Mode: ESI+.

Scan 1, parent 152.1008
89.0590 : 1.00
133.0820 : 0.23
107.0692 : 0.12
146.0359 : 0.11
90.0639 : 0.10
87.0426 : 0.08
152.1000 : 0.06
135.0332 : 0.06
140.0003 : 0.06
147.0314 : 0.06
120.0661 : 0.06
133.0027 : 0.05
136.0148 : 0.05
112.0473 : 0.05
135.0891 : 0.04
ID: By mass alone: 107.0692 C4H11O3+. No formula scored well. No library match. Observed at 32 s.

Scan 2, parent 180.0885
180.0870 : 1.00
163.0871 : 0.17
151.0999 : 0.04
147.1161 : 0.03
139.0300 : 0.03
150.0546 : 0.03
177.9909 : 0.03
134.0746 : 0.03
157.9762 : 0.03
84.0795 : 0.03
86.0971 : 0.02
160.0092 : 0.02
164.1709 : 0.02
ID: By mass alone: 86.0971 C5H12N+. No formula scored well. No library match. Observed at 36 s.

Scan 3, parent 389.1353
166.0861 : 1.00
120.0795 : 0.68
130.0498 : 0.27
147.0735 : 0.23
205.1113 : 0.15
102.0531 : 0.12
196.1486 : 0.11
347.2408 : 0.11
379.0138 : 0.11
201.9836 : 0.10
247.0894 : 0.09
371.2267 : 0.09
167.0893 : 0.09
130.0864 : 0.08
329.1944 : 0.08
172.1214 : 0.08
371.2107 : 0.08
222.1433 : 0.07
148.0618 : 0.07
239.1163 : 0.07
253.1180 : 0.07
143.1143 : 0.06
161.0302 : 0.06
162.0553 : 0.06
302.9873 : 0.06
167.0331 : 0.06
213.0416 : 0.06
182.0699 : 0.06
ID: By mass alone: 130.0864 C6H12NO2+, 130.0498 C5H8NO3+. No formula scored well. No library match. Observed at 39 s.

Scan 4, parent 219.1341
219.1340 : 1.00 C9H19N2O4+ (precursor)
173.1298 : 0.75
132.1013 : 0.72 C6H14NO2+
86.0965 : 0.42 C5H12N+
201.1245 : 0.22
217.1542 : 0.06
197.0487 : 0.05
133.1059 : 0.05
126.0531 : 0.03
130.0917 : 0.03
105.0304 : 0.03
187.0504 : 0.03
213.2132 : 0.03
150.0640 : 0.03
87.0940 : 0.03
202.1235 : 0.03
123.0437 : 0.03
138.0869 : 0.03
144.1029 : 0.03
203.1285 : 0.03
204.0764 : 0.02
202.0813 : 0.02
90.9400 : 0.02
118.0792 : 0.02
192.1185 : 0.02
212.9539 : 0.02
134.1040 : 0.02
171.9476 : 0.02
ID: C9H19N2O4+; most likely C9H18N2O4 as [M+H]+. No structure assigned. Class: Carboxylic acids and derivatives. This scan alone may not settle the call. Estimated probability 0.86. Observed at 45 s.
Structure candidates for C9H18N2O4 [M+H]+, most likely first: 18% Serylleucine, CC(C)CC(NC(=O)C(N)CO)C(=O)O | 10% CC(C)CC(NC(=O)C(O)CN)C(=O)O | 72% something else

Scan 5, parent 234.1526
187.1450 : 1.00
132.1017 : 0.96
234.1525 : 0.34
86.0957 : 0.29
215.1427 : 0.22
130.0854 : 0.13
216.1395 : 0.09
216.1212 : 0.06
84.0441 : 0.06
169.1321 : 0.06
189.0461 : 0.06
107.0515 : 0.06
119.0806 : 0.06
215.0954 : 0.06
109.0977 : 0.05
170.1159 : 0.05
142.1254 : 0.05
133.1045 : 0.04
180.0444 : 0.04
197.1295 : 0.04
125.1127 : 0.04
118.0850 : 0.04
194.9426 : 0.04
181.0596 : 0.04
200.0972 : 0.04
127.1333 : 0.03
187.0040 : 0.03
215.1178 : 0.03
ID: By mass alone: 86.0957 C5H12N+. Often a marker: 86.0957 (leucine or isoleucine immonium); isomers are possible. No formula scored well. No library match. Observed at 54 s.

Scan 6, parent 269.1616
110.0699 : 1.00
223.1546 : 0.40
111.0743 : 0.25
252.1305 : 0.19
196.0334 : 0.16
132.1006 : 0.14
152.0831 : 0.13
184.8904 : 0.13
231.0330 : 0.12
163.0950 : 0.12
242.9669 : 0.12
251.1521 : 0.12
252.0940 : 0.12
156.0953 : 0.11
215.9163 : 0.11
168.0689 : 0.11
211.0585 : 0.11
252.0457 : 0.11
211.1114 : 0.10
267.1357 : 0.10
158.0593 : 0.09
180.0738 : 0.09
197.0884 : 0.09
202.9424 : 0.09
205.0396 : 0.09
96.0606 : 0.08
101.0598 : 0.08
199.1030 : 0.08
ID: Precursor loses CH2O2 to 223.1546. No formula scored well. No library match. Observed at 54 s.

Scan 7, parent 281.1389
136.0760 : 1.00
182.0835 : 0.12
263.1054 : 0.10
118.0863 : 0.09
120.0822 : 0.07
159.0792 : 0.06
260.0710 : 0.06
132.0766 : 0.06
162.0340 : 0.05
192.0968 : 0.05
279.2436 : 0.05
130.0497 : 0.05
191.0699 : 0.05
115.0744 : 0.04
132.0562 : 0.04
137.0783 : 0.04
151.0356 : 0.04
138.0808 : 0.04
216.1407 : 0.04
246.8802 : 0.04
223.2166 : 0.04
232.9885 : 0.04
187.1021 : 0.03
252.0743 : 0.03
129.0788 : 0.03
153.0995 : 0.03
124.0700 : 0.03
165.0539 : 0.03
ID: By mass alone: 136.0760 C8H10NO+, 118.0863 C5H12NO2+. Often a marker: 136.0760 (tyrosine immonium); isomers are possible. Tentative formulas, best first: C16H17N4O+, score 0.18. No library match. Observed at 75 s.

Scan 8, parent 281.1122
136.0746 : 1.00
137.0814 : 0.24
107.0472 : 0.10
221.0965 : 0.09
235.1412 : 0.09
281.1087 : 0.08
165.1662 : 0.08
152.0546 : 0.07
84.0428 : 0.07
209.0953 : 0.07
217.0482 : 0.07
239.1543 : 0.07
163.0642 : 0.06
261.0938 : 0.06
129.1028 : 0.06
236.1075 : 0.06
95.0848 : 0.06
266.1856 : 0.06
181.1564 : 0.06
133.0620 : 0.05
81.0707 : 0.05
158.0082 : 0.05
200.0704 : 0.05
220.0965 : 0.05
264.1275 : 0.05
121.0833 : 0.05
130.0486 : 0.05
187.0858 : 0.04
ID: By mass alone: 129.1028 C6H13N2O+, 95.0848 C7H11+, 81.0707 C6H9+. Tentative formulas, best first: C13H17N2O5+, score 0.14. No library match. Observed at 77 s.

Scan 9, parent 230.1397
86.0957 : 1.00 C5H12N+
230.1376 : 0.56 C11H20NO4+ (precursor)
184.1327 : 0.28 C10H18NO2+
132.1040 : 0.13
166.1213 : 0.11 C10H16NO+
116.0673 : 0.10
185.1377 : 0.05
183.1172 : 0.05
87.1010 : 0.05
182.9895 : 0.04
212.1264 : 0.04 C11H18NO3+
158.0456 : 0.04
118.0854 : 0.04
114.0928 : 0.03
192.9093 : 0.03
167.1071 : 0.02
118.9414 : 0.02
ID: C11H20NO4+; most likely C11H19NO4 as [M+H]+. No structure assigned. Class: Carboxylic acids and derivatives. This scan alone may not settle the call. Estimated probability 0.88. Observed at 90 s.
Structure candidates for C11H19NO4 [M+H]+, most likely first: 44% 1-(5-carboxypentyl)pyrrolidine-2-carboxylic acid, O=C(O)CCCCCN1CCCC1C(=O)O | 4% CC(C)CC(C(=O)O)N1CCCC1C(=O)O | 52% something else

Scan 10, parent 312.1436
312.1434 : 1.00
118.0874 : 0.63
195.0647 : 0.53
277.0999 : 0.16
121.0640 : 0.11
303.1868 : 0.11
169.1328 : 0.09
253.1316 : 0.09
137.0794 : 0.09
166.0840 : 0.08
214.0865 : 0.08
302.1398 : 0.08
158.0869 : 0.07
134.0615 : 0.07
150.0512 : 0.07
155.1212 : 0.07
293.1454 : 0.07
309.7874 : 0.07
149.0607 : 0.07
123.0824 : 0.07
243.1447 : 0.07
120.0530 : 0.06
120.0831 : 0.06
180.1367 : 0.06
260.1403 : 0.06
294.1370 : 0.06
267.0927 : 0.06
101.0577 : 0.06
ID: Tentative composition C15H22NO6+. Observed at 112 s.

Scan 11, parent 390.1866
132.1008 : 1.00 C6H14NO2+
86.0962 : 0.53 C5H12N+
372.1758 : 0.50 C16H26N3O7+
390.1887 : 0.50 C16H28N3O8+ (precursor)
259.0932 : 0.38 C10H15N2O6+
167.0832 : 0.37
241.0880 : 0.36
231.1010 : 0.23 C14H15O3+
213.0924 : 0.20
86.9769 : 0.17
102.0528 : 0.16
87.0962 : 0.15
259.0656 : 0.13
84.0489 : 0.12
249.0282 : 0.12
243.1419 : 0.12
208.1046 : 0.11
236.1413 : 0.11 C14H20O3+•
260.0825 : 0.11
346.1534 : 0.11
149.0236 : 0.11 C8H5O3+
127.0441 : 0.11
231.1684 : 0.11 C11H23N2O3+
232.0971 : 0.10 C13H14NO3+
176.0909 : 0.09 C7H14NO4+
195.0698 : 0.09
241.0626 : 0.09
330.1834 : 0.09
ID: Tentative composition C16H28N3O8+. This scan alone may not settle the call. Estimated probability 0.72. Observed at 117 s.
Structure candidates for C16H27N3O8 [M+H]+, most likely first: 12% Glu-Glu-Ile, CCC(C)C(NC(=O)C(CCC(=O)O)NC(=O)C(N)CCC(=O)O)C(=O)O | 11% Glu-Glu-Leu, CC(C)CC(NC(=O)C(CCC(=O)O)NC(=O)C(N)CCC(=O)O)C(=O)O | 77% something else

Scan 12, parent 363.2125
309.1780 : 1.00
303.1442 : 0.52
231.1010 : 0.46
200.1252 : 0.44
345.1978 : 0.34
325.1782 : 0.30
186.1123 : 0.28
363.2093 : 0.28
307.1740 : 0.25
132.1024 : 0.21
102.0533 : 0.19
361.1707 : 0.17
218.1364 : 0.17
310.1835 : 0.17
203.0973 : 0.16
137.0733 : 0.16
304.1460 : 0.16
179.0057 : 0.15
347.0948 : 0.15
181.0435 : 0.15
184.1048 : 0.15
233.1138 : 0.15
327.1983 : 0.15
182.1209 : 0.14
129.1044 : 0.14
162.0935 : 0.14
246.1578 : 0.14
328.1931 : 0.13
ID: By mass alone: 132.1024 C6H14NO2+. Tentative formulas, best first: C16H31N2O7+, score 0.09. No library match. Observed at 121 s.

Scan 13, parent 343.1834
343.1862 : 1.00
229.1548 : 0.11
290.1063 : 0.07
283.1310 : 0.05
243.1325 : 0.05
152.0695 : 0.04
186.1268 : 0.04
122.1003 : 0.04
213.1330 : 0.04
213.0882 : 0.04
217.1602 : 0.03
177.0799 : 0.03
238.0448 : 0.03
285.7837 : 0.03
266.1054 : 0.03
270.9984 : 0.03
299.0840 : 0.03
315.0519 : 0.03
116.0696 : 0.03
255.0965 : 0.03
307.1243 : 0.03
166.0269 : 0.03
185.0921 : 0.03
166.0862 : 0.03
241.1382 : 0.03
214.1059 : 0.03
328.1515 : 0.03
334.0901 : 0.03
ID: By mass alone: 116.0696 C5H10NO2+. No formula scored well. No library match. Observed at 121 s.

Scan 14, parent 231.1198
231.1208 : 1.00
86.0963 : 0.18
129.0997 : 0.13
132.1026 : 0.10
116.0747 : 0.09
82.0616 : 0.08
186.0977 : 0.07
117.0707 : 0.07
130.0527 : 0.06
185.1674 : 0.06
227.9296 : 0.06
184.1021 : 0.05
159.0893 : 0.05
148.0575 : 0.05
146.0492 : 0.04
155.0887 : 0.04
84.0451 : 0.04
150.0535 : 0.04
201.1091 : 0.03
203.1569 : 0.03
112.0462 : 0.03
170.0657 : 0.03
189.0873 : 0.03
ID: Precursor loses CH2O to 201.1091, CH3NO to 186.0977. By mass alone: 86.0963 C5H12N+. Often a marker: 86.0963 (leucine or isoleucine immonium); isomers are possible. No formula scored well. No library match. Observed at 122 s.

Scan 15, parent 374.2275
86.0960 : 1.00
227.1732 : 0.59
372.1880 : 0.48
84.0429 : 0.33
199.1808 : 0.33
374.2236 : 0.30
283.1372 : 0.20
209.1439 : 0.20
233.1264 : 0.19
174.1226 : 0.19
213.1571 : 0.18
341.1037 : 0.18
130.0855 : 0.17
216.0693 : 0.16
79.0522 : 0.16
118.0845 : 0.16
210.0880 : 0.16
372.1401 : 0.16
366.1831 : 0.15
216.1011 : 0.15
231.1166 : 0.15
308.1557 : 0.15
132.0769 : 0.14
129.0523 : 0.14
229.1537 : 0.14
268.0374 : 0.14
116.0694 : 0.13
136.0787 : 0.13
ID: By mass alone: 174.1226 C7H16N3O2+, 116.0694 C5H10NO2+, 86.0960 C5H12N+. Often a marker: 86.0960 (leucine or isoleucine immonium); isomers are possible. No formula scored well. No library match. Observed at 123 s.

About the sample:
Organism or sample type: Homo sapiens
MS platform: maXis impact HD
Extract: 90% ethanol-water
Method: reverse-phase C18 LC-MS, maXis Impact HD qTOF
Material: stool (fecal swab)
Project: American Gut Phase 1 - Metabolomics
